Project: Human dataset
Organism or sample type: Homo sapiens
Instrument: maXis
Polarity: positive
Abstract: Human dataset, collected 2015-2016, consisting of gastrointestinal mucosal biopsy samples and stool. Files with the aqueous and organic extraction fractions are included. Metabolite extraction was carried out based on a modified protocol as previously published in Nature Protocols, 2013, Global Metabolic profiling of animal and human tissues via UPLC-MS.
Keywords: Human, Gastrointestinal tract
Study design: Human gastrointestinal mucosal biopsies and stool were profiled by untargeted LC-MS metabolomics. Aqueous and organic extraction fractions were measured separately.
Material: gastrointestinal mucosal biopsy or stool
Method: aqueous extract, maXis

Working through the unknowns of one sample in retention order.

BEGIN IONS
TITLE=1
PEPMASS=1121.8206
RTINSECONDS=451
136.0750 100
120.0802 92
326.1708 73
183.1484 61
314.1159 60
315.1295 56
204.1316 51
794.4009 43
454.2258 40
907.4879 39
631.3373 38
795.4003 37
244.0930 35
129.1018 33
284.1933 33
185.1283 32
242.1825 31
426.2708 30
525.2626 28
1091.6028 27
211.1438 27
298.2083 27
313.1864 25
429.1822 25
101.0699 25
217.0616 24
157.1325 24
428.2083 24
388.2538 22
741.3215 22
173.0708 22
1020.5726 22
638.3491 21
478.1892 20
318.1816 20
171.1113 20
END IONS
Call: Low-mass fragments fit 101.0699 C4H9N2O+.

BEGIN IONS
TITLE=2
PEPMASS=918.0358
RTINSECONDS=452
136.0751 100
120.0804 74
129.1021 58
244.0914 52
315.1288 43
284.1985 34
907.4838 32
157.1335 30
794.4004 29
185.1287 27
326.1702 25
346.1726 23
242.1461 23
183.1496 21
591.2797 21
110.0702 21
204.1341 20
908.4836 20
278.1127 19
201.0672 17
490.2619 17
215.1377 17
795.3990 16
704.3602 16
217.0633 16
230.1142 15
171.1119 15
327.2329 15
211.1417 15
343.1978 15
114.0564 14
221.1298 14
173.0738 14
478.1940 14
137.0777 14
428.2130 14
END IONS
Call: Not annotated.

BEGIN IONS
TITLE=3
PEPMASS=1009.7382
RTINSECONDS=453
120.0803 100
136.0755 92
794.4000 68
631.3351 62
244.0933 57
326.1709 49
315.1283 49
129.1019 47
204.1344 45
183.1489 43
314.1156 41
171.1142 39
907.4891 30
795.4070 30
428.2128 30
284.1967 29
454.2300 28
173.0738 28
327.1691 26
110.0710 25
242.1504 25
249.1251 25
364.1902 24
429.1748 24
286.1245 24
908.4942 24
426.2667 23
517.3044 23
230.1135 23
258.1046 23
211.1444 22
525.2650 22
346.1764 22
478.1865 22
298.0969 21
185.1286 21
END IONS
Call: Unassigned.

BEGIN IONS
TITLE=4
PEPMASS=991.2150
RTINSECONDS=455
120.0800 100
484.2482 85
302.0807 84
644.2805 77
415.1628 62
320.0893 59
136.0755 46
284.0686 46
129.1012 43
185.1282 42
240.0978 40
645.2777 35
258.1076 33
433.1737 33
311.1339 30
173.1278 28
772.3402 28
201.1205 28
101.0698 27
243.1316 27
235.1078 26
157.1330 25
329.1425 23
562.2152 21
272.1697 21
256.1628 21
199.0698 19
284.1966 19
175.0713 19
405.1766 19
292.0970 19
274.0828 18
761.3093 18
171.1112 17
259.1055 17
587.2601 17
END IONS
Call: Low-mass fragments fit 101.0698 C4H9N2O+.

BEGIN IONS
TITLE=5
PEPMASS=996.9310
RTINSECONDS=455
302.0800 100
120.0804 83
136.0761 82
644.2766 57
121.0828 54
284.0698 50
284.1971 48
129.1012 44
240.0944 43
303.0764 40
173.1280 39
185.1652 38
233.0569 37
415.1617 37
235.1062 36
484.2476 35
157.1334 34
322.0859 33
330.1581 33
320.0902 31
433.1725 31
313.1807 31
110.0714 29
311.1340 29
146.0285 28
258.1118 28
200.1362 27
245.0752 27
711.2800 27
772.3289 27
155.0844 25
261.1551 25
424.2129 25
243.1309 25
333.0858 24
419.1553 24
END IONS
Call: Low-mass fragments fit 136.0761 C8H10NO+.

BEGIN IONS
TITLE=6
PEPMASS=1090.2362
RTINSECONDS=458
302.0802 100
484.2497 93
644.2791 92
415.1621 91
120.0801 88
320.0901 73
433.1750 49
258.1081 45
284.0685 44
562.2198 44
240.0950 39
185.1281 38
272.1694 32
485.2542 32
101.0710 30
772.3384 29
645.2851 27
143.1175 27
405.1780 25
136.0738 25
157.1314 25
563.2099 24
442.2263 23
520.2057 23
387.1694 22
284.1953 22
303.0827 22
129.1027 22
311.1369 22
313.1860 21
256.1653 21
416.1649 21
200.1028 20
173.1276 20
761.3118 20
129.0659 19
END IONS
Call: Low-mass fragments fit 101.0710 C4H9N2O+.

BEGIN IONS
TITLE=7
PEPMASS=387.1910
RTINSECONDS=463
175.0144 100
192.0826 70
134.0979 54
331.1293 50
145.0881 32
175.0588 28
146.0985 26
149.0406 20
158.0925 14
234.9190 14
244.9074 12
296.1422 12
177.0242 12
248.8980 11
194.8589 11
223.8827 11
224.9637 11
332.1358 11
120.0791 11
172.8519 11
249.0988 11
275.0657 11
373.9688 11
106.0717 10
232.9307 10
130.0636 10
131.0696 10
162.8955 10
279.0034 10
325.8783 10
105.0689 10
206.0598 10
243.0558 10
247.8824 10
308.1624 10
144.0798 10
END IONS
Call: Best ion formula, uncertain: C21H27N2O5+. A better scan would help confirm this.

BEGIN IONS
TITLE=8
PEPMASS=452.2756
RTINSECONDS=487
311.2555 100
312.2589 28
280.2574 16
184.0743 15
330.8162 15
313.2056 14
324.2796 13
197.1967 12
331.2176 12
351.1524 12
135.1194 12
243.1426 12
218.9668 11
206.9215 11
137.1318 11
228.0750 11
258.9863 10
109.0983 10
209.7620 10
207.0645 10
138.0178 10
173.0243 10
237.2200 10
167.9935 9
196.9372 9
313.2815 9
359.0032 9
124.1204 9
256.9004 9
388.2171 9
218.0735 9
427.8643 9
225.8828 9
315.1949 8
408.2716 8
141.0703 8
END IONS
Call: Best ion formula, uncertain: C21H43NO7P+.

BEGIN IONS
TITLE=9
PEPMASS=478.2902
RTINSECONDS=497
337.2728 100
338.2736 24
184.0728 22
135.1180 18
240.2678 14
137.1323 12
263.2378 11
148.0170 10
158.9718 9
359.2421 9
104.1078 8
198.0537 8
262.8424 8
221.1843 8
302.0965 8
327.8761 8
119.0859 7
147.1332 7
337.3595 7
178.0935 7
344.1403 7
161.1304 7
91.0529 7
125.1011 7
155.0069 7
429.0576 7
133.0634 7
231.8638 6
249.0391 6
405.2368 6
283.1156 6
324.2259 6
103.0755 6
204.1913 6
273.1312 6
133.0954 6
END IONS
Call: Best ion formula, uncertain: C23H45NO7P+. Confidence 0.89.
Peak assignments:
  405.2368 = C20H38O6P+ loss of C3H7NO
  337.2728 = C21H37O3+
  324.2259 = C15H35NO4P+
  263.2378 = C18H31O+
  240.2678 = C16H34N+
  198.0537 = C12H8NO2+
  184.0728 = C5H15NO4P+
  161.1304 = C12H17+
  137.1323 = C10H17+
  133.0634 = C9H9O+
  119.0859 = C9H11+
  104.1078 = C5H14NO+
  103.0755 = C5H11O2+
  91.0529 = C7H7+

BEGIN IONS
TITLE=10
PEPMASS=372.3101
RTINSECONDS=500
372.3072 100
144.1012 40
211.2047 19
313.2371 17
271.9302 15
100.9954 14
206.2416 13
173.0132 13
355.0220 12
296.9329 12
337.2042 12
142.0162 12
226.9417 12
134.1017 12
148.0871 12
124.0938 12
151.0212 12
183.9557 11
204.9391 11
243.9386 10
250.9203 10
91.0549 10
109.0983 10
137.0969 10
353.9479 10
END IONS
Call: Best ion formula, uncertain: C21H42NO4+. Some main peaks are unassigned, so the spectrum may be mixed.

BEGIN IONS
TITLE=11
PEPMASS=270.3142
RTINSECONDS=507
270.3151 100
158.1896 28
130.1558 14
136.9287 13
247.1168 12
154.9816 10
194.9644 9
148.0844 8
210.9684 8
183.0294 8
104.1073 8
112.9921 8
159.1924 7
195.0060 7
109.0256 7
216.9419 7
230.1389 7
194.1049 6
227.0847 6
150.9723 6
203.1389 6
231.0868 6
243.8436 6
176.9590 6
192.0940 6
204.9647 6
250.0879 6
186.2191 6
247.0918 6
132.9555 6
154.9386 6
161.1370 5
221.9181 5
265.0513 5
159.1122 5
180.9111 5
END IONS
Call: Best ion formula, uncertain: C18H40N+. Possibly formed in the source.

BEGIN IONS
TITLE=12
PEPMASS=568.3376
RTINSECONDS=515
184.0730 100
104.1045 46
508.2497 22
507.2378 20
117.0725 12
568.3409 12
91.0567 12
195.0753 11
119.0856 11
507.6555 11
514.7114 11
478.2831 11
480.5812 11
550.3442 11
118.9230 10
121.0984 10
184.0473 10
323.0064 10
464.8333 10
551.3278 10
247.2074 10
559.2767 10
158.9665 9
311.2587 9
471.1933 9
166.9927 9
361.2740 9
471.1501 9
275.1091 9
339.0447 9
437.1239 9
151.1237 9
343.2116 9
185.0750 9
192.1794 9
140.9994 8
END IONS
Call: A weak lead: LPC 22:6, C30H50NO7P, [M+H]+. Some main peaks are unassigned, so the spectrum may be mixed.

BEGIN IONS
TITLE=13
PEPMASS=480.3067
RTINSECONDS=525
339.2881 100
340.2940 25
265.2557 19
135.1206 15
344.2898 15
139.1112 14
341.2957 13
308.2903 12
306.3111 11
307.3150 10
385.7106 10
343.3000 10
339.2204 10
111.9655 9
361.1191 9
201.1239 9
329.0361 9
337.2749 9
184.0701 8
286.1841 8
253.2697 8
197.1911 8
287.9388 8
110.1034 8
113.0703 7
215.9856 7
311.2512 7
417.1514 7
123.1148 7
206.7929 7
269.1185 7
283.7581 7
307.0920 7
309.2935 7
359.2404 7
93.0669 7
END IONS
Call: Best ion formula, uncertain: C23H47NO7P+. Likely class: Glycerophospholipids. Confidence 0.80.
Peak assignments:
  339.2881 = C21H39O3+
  337.2749 = C21H37O3+
  139.1112 = C9H15O+

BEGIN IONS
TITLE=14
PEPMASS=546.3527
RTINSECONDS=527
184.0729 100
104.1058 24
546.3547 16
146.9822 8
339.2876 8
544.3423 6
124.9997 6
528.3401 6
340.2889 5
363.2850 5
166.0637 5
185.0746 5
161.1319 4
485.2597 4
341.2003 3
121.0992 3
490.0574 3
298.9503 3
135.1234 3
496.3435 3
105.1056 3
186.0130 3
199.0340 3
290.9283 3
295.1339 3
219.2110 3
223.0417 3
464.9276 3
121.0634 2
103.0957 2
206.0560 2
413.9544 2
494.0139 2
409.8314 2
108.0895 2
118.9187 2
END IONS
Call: Likely formula C28H52NO7P ([M+H]+, ion C28H53NO7P+). Likely class: Glycerophospholipids. Confidence 0.95.
Peak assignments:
  546.3547 = C28H53NO7P+ (precursor)
  528.3401 = C28H51NO6P+ loss of H2O
  363.2850 = C23H39O3+
  339.2876 = C21H39O3+
  184.0729 = C5H15NO4P+
  166.0637 = C12H8N+
  146.9822 = C4H4O4P+
  124.9997 = C2H6O4P+
  104.1058 = C5H14NO+

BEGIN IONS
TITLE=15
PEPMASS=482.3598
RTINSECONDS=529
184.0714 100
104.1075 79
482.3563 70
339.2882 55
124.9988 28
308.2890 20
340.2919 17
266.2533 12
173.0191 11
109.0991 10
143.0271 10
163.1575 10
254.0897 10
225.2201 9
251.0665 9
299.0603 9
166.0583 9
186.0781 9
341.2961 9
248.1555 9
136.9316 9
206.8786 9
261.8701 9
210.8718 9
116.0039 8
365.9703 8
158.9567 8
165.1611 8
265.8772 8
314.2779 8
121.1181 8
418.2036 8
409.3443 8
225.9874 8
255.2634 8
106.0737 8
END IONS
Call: Likely the lipid LPC O-16:0 (C24H52NO6P, [M+H]+). A better scan would help confirm this. Confidence 0.70.
Peak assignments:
  482.3563 = C24H53NO6P+ (precursor)
  409.3443 = C22H50O4P+ loss of C2H3NO2
  339.2882 = C21H39O3+
  225.2201 = C15H29O+
  184.0714 = C5H15NO4P+
  173.0191 = C3H10O6P+
  124.9988 = C2H6O4P+
  104.1075 = C5H14NO+
